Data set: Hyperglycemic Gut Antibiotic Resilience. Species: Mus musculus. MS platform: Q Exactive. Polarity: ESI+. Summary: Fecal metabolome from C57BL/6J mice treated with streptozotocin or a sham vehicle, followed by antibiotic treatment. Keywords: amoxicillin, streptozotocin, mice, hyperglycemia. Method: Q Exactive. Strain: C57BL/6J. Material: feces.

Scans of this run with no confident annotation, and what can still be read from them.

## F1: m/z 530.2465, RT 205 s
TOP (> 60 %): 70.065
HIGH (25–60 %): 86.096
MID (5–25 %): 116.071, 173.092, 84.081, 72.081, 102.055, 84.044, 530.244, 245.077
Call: C22H36N5O10+; most likely C22H35N5O10 as [M+H]+. No structure assigned.
Peak formulas, by exact mass: 70.065 C4H8N+; 72.081 C4H10N+; 84.044 C4H6NO+; 84.081 C5H10N+; 86.096 C5H12N+; 102.055 C4H8NO2+; 116.071 C5H10NO2+; 173.092 C7H13N2O3+; 245.077 C9H13N2O6+; 530.244 C22H36N5O10+ precursor

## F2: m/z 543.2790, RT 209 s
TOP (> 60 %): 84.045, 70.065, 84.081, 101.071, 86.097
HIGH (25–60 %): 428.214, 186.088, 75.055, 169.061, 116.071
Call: Best ion formula, uncertain: C23H39N6O9+. The call may need more than this one scan.
Peak formulas, by exact mass: 70.065 C4H8N+; 75.055 C2H7N2O+; 84.045 C4H6NO+; 84.081 C5H10N+; 86.097 C5H12N+; 101.071 C4H9N2O+; 116.071 C5H10NO2+; 169.061 C7H9N2O3+; 186.088 C7H12N3O3+; 428.214 C18H30N5O7+ loss of C5H9NO2

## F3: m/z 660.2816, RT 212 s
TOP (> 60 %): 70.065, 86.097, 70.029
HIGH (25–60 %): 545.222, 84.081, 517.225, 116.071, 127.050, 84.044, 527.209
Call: C26H42N7O13+; most likely C26H41N7O13 as [M+H]+. No structure assigned.
Peak formulas, by exact mass: 70.029 C3H4NO+; 70.065 C4H8N+; 84.044 C4H6NO+; 84.081 C5H10N+; 86.097 C5H12N+; 116.071 C5H10NO2+; 127.050 C5H7N2O2+; 517.225 C20H33N6O10+ loss of C6H9NO3; 527.209 C21H31N6O10+ loss of C5H11NO3

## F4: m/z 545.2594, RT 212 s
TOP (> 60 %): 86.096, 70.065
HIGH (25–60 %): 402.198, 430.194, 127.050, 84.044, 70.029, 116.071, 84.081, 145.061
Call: C22H37N6O10+; most likely C22H36N6O10 as [M+H]+. No structure assigned.
Peak formulas, by exact mass: 70.029 C3H4NO+; 70.065 C4H8N+; 84.044 C4H6NO+; 84.081 C5H10N+; 86.096 C5H12N+; 116.071 C5H10NO2+; 127.050 C5H7N2O2+; 145.061 C5H9N2O3+; 402.198 C16H28N5O7+ loss of C6H9NO3; 430.194 C17H28N5O8+ loss of C5H9NO2

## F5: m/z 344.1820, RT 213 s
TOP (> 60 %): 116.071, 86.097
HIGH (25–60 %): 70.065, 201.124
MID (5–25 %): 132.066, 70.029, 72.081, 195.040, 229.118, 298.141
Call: Tentatively Ile-Asp-Pro, CCC(C)C(N)C(=O)NC(CC(=O)O)C(=O)N1CCCC1C(=O)O or a related isomer (C15H25N3O6, [M+H]+).
Chance of each structure for C15H25N3O6 [M+H]+: Asp-Ile-Pro, CCC(C)C(NC(=O)C(N)CC(=O)O)C(=O)N1CCCC1C(=O)O: 9%; Ile-Asp-Pro, CCC(C)C(N)C(=O)NC(CC(=O)O)C(=O)N1CCCC1C(=O)O: 5%; Leu-Asp-Pro, CC(C)CC(N)C(=O)NC(CC(=O)O)C(=O)N1CCCC1C(=O)O: 4%; not listed: 82%
Peak formulas, by exact mass: 70.029 C3H4NO+; 70.065 C4H8N+; 72.081 C4H10N+; 86.097 C5H12N+; 116.071 C5H10NO2+; 132.066 C5H10NO3+; 201.124 C9H17N2O3+ loss of C6H9NO3; 229.118 C10H17N2O4+ loss of C5H9NO2; 298.141 C13H20N3O5+ loss of C2H6O

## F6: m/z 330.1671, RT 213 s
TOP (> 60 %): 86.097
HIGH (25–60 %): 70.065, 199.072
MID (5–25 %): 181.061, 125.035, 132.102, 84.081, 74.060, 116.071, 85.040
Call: Best ion formula, uncertain: C14H24N3O6+.
Peak formulas, by exact mass: 70.065 C4H8N+; 74.060 C3H8NO+; 84.081 C5H10N+; 85.040 C3H5N2O+; 86.097 C5H12N+; 116.071 C5H10NO2+; 125.035 C5H5N2O2+; 132.102 C6H14NO2+ loss of C8H10N2O4; 181.061 C8H9N2O3+ loss of C6H15NO3; 199.072 C8H11N2O4+ loss of C6H13NO2

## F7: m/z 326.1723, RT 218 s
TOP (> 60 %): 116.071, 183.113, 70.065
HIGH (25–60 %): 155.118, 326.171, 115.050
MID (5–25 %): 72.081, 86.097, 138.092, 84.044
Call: Best ion formula, uncertain: C15H24N3O5+. This scan alone may not settle the call.
Peak formulas, by exact mass: 70.065 C4H8N+; 72.081 C4H10N+; 84.044 C4H6NO+; 86.097 C5H12N+; 115.050 C4H7N2O2+; 116.071 C5H10NO2+; 138.092 C8H12NO+ loss of C7H12N2O4; 155.118 C8H15N2O+ loss of C7H9NO4; 183.113 C9H15N2O2+ loss of C6H9NO3; 326.171 C15H24N3O5+ precursor

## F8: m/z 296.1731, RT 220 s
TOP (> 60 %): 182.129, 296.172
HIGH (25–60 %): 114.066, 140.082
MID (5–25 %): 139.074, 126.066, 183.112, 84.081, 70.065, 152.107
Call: Fragments with one fitting formula: 152.107 C9H14NO+, 140.082 C6H10N3O+, 126.066 C5H8N3O+, 114.066 C4H8N3O+, 84.081 C5H10N+, 70.065 C4H8N+. Ranked ion formulas (unconfirmed): C13H22N5O3+ (score 0.09, explains 98%).

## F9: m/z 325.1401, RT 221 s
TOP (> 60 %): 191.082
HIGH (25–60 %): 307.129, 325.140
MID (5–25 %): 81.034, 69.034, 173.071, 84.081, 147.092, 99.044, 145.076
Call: Likely Quinoxalinedione + 2Methyl +, Cc1cc2[nH]c(=O)c(=O)n(CC(O)C(O)C(O)CO)c2cc1C (C15H20N2O6, [M+H]+).
Chance of each structure for C15H20N2O6 [M+H]+: Quinoxalinedione + 2Methyl +, Cc1cc2[nH]c(=O)c(=O)n(CC(O)C(O)C(O)CO)c2cc1C: 81%; not listed: 19%
Peak formulas, by exact mass: 69.034 C4H5O+; 81.034 C5H5O+; 84.081 C5H10N+; 99.044 C5H7O2+; 145.076 C9H9N2+ loss of C6H12O6; 147.092 C9H11N2+ loss of C6H10O6; 173.071 C10H9N2O+ loss of C5H12O5; 191.082 C10H11N2O2+ from *n1c(=O)c(=O)[nH]c2cc(C)c(C)cc21; 307.129 C15H19N2O5+ loss of H2O; 325.140 C15H21N2O6+ precursor

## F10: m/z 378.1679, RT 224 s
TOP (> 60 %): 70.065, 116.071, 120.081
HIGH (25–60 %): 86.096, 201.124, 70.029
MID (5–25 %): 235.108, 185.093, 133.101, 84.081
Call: Tentatively Asp-Phe-Pro, NC(CC(=O)O)C(=O)NC(Cc1ccccc1)C(=O)N1CCCC1C(=O)O or a related isomer (C18H23N3O6, [M+H]+).
Chance of each structure for C18H23N3O6 [M+H]+: Asp-Phe-Pro, NC(CC(=O)O)C(=O)NC(Cc1ccccc1)C(=O)N1CCCC1C(=O)O: 65%; not listed: 35%
Peak formulas, by exact mass: 70.029 C3H4NO+; 70.065 C4H8N+; 84.081 C5H10N+; 86.096 C5H12N+; 116.071 C5H10NO2+; 120.081 C8H10N+; 133.101 C10H13+; 185.093 C8H13N2O3+ loss of C10H11NO3; 201.124 C9H17N2O3+ loss of C9H7NO3; 235.108 C12H15N2O3+ loss of C6H9NO3

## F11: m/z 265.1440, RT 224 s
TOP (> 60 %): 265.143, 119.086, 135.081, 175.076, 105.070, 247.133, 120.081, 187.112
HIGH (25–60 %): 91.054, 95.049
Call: Losses from the precursor: H2O to 247.133, C6H10O4 to 119.086. Fragments with one fitting formula: 135.081 C9H11O+, 120.081 C8H10N+, 119.086 C9H11+, 105.070 C8H9+, 95.049 C6H7O+, 91.054 C7H7+. Possible markers: 120.081 (phenylalanine immonium), 91.054 (benzyl or tropylium).

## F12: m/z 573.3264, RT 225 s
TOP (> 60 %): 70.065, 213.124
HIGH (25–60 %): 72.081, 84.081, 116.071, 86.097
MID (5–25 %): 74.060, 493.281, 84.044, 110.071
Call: C25H45N6O9+; most likely C25H41N5O9 as [M+NH4]+. No structure assigned.
Peak formulas, by exact mass: 70.065 C4H8N+; 72.081 C4H10N+; 74.060 C3H8NO+; 84.044 C4H6NO+; 84.081 C5H10N+; 86.097 C5H12N+; 110.071 C5H8N3+; 116.071 C5H10NO2+; 213.124 C10H17N2O3+

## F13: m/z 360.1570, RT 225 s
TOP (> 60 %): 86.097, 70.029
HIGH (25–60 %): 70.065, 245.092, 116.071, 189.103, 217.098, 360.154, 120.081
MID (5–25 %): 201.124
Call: Fragments with one fitting formula: 120.081 C8H10N+, 116.071 C5H10NO2+, 86.097 C5H12N+, 70.065 C4H8N+, 70.029 C3H4NO+. Possible markers: 120.081 (phenylalanine immonium), 86.097 (leucine or isoleucine immonium), 70.065 (proline immonium). Ranked ion formulas (unconfirmed): C18H22N3O5+ (score 0.14, explains 100%).

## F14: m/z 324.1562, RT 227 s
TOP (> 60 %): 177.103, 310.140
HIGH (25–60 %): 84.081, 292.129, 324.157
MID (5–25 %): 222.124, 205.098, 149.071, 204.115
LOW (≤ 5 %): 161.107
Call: Best ion formula, uncertain: C15H22N3O5+.
Peak formulas, by exact mass: 84.081 C5H10N+; 149.071 C8H9N2O+ loss of C7H13NO4; 161.107 C10H13N2+ loss of C5H9NO5; 177.103 C10H13N2O+ loss of C5H9NO4; 205.098 C11H13N2O2+ loss of C4H9NO3; 222.124 C11H16N3O2+ loss of C4H6O3; 292.129 C14H18N3O4+ loss of CH4O; 310.140 C14H20N3O5+ loss of CH2; 324.157 C15H22N3O5+ precursor

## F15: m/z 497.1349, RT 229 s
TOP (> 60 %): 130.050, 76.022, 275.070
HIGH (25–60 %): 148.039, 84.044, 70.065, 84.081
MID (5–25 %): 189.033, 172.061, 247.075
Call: C20H25N4O9S+; most likely C20H24N4O9S as [M+H]+. No structure assigned.
Chance of each structure for C20H24N4O9S [M+H]+: CC(=O)NC(CCC(=O)NC(CSC(=O)c1ccccc1NC=O)C(=O)NCC(=O)O)C(=O)O (in silico): 17%; not listed: 83%
Peak formulas, by exact mass: 70.065 C4H8N+; 76.022 C2H6NS+; 84.044 C4H6NO+; 84.081 C5H10N+; 130.050 C5H8NO3+; 148.039 C8H6NO2+; 172.061 C7H10NO4+

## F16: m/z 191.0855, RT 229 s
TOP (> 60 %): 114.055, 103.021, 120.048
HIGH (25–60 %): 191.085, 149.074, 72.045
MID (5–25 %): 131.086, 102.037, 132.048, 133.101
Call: C7H15N2O2S+; most likely C7H14N2O2S as [M+H]+. No structure assigned.
Chance of each structure for C7H14N2O2S [M+H]+: S-[2-(3-aminopropanoylamino)ethyl] ethanethioate, CC(=O)SCCNC(=O)CCN: 38%; CC(=O)NCCC(=O)SCCN (in silico): 4%; not listed: 58%
Peak formulas, by exact mass: 72.045 C3H6NO+ loss of C4H9NOS; 102.037 C4H8NS+ loss of C3H7NO2; 103.021 C4H7OS+ loss of C3H8N2O; 114.055 C5H8NO2+ loss of C2H7NS; 120.048 C4H10NOS+ loss of C3H5NO; 132.048 C5H10NOS+ loss of C2H5NO; 149.074 C5H13N2OS+ loss of C2H2O; 191.085 C7H15N2O2S+ precursor

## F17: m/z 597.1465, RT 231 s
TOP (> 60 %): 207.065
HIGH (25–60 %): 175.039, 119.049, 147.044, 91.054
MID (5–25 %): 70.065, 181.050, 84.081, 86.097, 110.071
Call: Fragments with one fitting formula: 110.071 C5H8N3+, 91.054 C7H7+, 86.097 C5H12N+, 84.081 C5H10N+, 70.065 C4H8N+. Possible markers: 91.054 (benzyl or tropylium), 70.065 (proline immonium).

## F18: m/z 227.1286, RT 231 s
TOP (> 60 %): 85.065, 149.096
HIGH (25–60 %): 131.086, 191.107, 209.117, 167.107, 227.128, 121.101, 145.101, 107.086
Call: Likely 12-hydroxyjasmonic acid, O=C(O)CC1CCC(=O)C1CC=CCCO (C12H18O4, [M+H]+). Likely class: Fatty Acyls.
Chance of each structure for C12H18O4 [M+H]+: 12-hydroxyjasmonic acid, O=C(O)CC1CCC(=O)C1CC=CCCO: 88%; 5-[2-(5-acetyloxolan-2-yl)ethyl]oxolan-2-one, CC(=O)C1CCC(CCC2CCC(=O)O2)O1: 3%; not listed: 9%
Peak formulas, by exact mass: 85.065 C5H9O+ from *CC=CCCO; 107.086 C8H11+ loss of C4H8O4; 121.101 C9H13+ loss of C3H6O4; 131.086 C10H11+ loss of C2H8O4; 145.101 C11H13+ loss of CH6O4; 149.096 C10H13O+ loss of C2H6O3; 167.107 C10H15O2+ from *C1CCC(=O)C1CC=CCCO; 191.107 C12H15O2+ loss of 2 H2O; 209.117 C12H17O3+ loss of H2O; 227.128 C12H19O4+ precursor

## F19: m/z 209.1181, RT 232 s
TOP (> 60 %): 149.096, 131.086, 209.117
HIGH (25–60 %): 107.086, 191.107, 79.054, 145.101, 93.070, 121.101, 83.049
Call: Losses from the precursor: H2O to 191.107, C2H4O2 to 149.096, CH2O2 + H2O to 145.101. Fragments with one fitting formula: 149.096 C10H13O+, 145.101 C11H13+, 131.086 C10H11+, 121.101 C9H13+, 107.086 C8H11+, 93.070 C7H9+, 83.049 C5H7O+, 79.054 C6H7+.

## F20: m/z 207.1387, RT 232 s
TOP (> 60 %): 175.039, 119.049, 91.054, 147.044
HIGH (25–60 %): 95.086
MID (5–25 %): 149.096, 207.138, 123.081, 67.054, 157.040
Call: The ion is C13H19O2+.
Peak formulas, by exact mass: 67.054 C5H7+ loss of C8H12O2; 91.054 C7H7+ loss of C6H12O2; 95.086 C7H11+ loss of C6H8O2; 119.049 C8H7O+ loss of C5H12O; 123.081 C8H11O+ loss of C5H8O; 149.096 C10H13O+ loss of C3H6O; 207.138 C13H19O2+ precursor

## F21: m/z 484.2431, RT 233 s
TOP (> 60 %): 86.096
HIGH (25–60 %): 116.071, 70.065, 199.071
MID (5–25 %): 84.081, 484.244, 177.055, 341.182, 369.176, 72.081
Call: Fragments with one fitting formula: 116.071 C5H10NO2+, 86.096 C5H12N+, 84.081 C5H10N+, 72.081 C4H10N+, 70.065 C4H8N+. Possible markers: 84.081 (lysine or pipecolate immonium), 70.065 (proline immonium).

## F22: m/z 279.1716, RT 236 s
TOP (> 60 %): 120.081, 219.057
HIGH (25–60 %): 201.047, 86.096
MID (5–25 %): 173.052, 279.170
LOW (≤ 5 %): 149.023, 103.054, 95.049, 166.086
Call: Best ion formula, uncertain: C15H23N2O3+.
Peak formulas, by exact mass: 86.096 C5H12N+ loss of C10H11NO3; 120.081 C8H10N+ loss of C7H13NO3; 149.023 C8H5O3+ loss of C7H18N2; 279.170 C15H23N2O3+ precursor

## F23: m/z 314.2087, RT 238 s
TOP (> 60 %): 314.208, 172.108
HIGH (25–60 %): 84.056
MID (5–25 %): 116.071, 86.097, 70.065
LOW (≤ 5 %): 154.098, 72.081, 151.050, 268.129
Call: C15H28N3O4+; most likely C15H27N3O4 as [M+H]+. No structure assigned.
Chance of each structure for C15H27N3O4 [M+H]+: CC(C)=CCCC(C(=O)O)C1CN(CC(O)CCO)C(=N)N1: 45%; CC(C)CC1CC(C(=O)O)C2CN(CC(O)CCO)C(=N)N12 (in silico): 3%; not listed: 52%
Peak formulas, by exact mass: 70.065 C4H8N+; 72.081 C4H10N+; 84.056 C3H6N3+; 86.097 C5H12N+; 116.071 C5H10NO2+ loss of C10H18N2O2; 151.050 C7H7N2O2+ loss of C8H21NO2; 154.098 C7H12N3O+ loss of C8H16O3; 172.108 C7H14N3O2+ loss of C8H14O2; 314.208 C15H28N3O4+ precursor

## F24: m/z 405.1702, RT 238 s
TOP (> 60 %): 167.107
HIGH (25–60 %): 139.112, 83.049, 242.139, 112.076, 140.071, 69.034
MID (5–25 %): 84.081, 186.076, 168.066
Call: Ranked ion formulas (unconfirmed): C17H29N2O7S+ (score 0.58, explains 100%). Under C17H29N2O7S+: main product ions: 242.139 C12H20NO4+, 186.076 C8H12NO4+, 168.066 C8H10NO3+, 167.107 C10H15O2+, 140.071 C7H10NO2+, 139.112 C9H15O+, 112.076 C6H10NO+, 84.081 C5H10N+, 83.049 C5H7O+, 69.034 C4H5O+.

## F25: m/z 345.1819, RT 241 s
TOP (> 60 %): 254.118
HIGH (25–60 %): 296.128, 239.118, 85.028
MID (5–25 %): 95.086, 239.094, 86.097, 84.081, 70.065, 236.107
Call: Best ion formula, uncertain: C19H25N2O4+. The call may need more than this one scan.
Peak formulas, by exact mass: 70.065 C4H8N+; 84.081 C5H10N+; 85.028 C4H5O2+; 86.097 C5H12N+; 95.086 C7H11+; 236.107 C16H14NO+ loss of C3H11NO3; 239.094 C15H13NO2+•; 239.118 C15H15N2O+ loss of C4H10O3; 254.118 C16H16NO2+ loss of C3H9NO2; 296.128 C18H18NO3+ loss of CH7NO

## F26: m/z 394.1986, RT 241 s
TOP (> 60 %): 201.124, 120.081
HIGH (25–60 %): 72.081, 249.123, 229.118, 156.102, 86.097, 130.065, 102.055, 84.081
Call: [M+H]+ of C19H27N3O6; probably Glu-Val-Phe, CC(C)C(NC(=O)C(N)CCC(=O)O)C(=O)NC(Cc1ccccc1)C(=O)O or a near isomer.
Peak formulas, by exact mass: 72.081 C4H10N+; 84.081 C5H10N+; 86.097 C5H12N+; 102.055 C4H8NO2+; 120.081 C8H10N+; 130.065 C9H8N+; 156.102 C8H14NO2+; 201.124 C9H17N2O3+ loss of C10H11NO3; 229.118 C10H17N2O4+ loss of C9H11NO2; 249.123 C13H17N2O3+ loss of C6H11NO3

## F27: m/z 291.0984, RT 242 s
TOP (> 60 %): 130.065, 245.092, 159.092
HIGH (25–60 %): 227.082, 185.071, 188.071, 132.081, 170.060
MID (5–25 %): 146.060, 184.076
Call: [M+H]+ of C14H14N2O5; best candidate, uncertain: Malonyltryptophan, O=C(O)CC(=O)NC(Cc1c[nH]c2ccccc12)C(=O)O.
Chance of each structure for C14H14N2O5 [M+H]+: Malonyltryptophan, O=C(O)CC(=O)NC(Cc1c[nH]c2ccccc12)C(=O)O: 68%; not listed: 32%
Peak formulas, by exact mass: 130.065 C9H8N+ loss of C5H7NO5; 132.081 C9H10N+ loss of C5H5NO5; 146.060 C9H8NO+ loss of C5H7NO4; 159.092 C10H11N2+ loss of C4H4O5; 170.060 C11H8NO+ loss of C3H7NO4; 184.076 C12H10NO+ loss of C2H5NO4; 185.071 C11H9N2O+ loss of C3H6O4; 188.071 C11H10NO2+ loss of C3H5NO3; 227.082 C13H11N2O2+ loss of CH2O2 + H2O; 245.092 C13H13N2O3+ loss of CH2O2

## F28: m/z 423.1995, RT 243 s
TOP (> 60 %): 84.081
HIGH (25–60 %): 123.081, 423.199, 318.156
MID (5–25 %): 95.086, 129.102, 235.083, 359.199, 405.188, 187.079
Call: C18H35N2O5S2+; most likely C18H34N2O5S2 as [M+H]+. No structure assigned. Likely class: Carboxylic acids and derivatives.
Peak formulas, by exact mass: 84.081 C5H10N+; 95.086 C7H11+; 123.081 C8H11O+; 129.102 C6H13N2O+; 187.079 C9H15O2S+; 235.083 C10H19O2S2+ loss of C8H16N2O3; 318.156 C15H28NO2S2+ loss of C3H7NO3; 359.199 C17H31N2O4S+ loss of CH4OS; 405.188 C18H33N2O4S2+ loss of H2O; 423.199 C18H35N2O5S2+ precursor

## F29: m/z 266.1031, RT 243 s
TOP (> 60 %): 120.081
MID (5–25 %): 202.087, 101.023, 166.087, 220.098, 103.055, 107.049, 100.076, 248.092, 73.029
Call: Likely N-succinyl-phenylalanine, O=C(O)CCC(=O)NC(Cc1ccccc1)C(=O)O (C13H15NO5, [M+H]+).
Chance of each structure for C13H15NO5 [M+H]+: N-succinyl-phenylalanine, O=C(O)CCC(=O)NC(Cc1ccccc1)C(=O)O: 73%; not listed: 27%
Peak formulas, by exact mass: 73.029 C3H5O2+ loss of C10H11NO3; 100.076 C5H10NO+ loss of C8H6O4; 101.023 C4H5O3+ from *C(=O)CCC(=O)O; 103.055 C8H7+ loss of C5H9NO5; 107.049 C7H7O+ loss of C6H9NO4; 120.081 C8H10N+ phenylalanine immonium; 166.087 C9H12NO2+ from *NC(Cc1ccccc1)C(=O)O; 202.087 C12H12NO2+ loss of CH2O2 + H2O; 220.098 C12H14NO3+ loss of CH2O2; 248.092 C13H14NO4+ loss of H2O

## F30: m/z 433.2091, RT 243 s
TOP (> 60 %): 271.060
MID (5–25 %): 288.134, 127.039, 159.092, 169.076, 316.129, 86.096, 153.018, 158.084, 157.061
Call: C21H29N4O6+; most likely C21H28N4O6 as [M+H]+. No structure assigned.
Chance of each structure for C21H28N4O6 [M+H]+: COC(=O)CC(N)C(=O)NC(Cc1c[nH]c2ccccc12)C(=O)NC(C(=O)O)C(C)C (in silico): 15%; not listed: 85%
Peak formulas, by exact mass: 86.096 C5H12N+; 127.039 C6H7O3+; 153.018 C7H5O4+; 157.061 C6H9N2O3+; 159.092 C10H11N2+; 169.076 C11H9N2+; 271.060 C15H11O5+ loss of C6H18N4O; 288.134 C15H18N3O3+ loss of C6H11NO3; 316.129 C16H18N3O4+ loss of C5H11NO2

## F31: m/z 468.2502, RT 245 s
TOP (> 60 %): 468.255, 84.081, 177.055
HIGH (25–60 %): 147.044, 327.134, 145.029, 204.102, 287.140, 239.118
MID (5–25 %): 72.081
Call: Ranked ion formulas (unconfirmed): C26H34N3O5+ (score 0.84, explains 96%). The first would be C26H33N3O5 as [M+H]+. Under C26H34N3O5+: assigned ions: 327.134 C18H19N2O4+, 287.140 C16H19N2O3+, 239.118 C15H15N2O+, 204.102 C12H14NO2+, 177.055 C10H9O3+, 147.044 C9H7O2+, 145.029 C9H5O2+, 84.081 C5H10N+, 72.081 C4H10N+.

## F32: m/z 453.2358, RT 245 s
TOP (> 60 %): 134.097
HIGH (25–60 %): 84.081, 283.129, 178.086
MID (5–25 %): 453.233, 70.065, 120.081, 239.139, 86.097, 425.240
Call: Best ion formula, uncertain: C21H33N4O7+.
Peak formulas, by exact mass: 70.065 C4H8N+; 84.081 C5H10N+; 86.097 C5H12N+; 120.081 C8H10N+; 134.097 C9H12N+; 178.086 C10H12NO2+; 239.139 C12H19N2O3+; 283.129 C13H19N2O5+ loss of C8H14N2O2; 425.240 C20H33N4O6+ loss of CO; 453.233 C21H33N4O7+ precursor

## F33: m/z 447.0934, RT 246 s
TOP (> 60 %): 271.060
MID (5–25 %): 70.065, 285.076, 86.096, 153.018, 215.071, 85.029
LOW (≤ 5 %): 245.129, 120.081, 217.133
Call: Losses from the precursor: C6H8O6 to 271.060. Fragments with one fitting formula: 86.096 C5H12N+, 85.029 C4H5O2+, 70.065 C4H8N+. Possible markers: 70.065 (proline immonium).

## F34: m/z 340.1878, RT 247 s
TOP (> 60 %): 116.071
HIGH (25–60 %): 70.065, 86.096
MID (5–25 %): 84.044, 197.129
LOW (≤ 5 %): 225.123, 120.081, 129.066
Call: Tentatively CCC(C)C(NC(=O)C1CCC(=O)N1)C(=O)N1CCCC1C(=O)O or a related isomer (C16H25N3O5, [M+H]+).
Chance of each structure for C16H25N3O5 [M+H]+: CCC(C)C(NC(=O)C1CCC(=O)N1)C(=O)N1CCCC1C(=O)O: 60%; CC(C)CC(NC(=O)C1CCC(=O)N1)C(=O)N1CCCC1C(=O)O: 11%; not listed: 29%
Peak formulas, by exact mass: 70.065 C4H8N+; 84.044 C4H6NO+; 86.096 C5H12N+; 116.071 C5H10NO2+; 197.129 C10H17N2O2+ loss of C6H9NO3
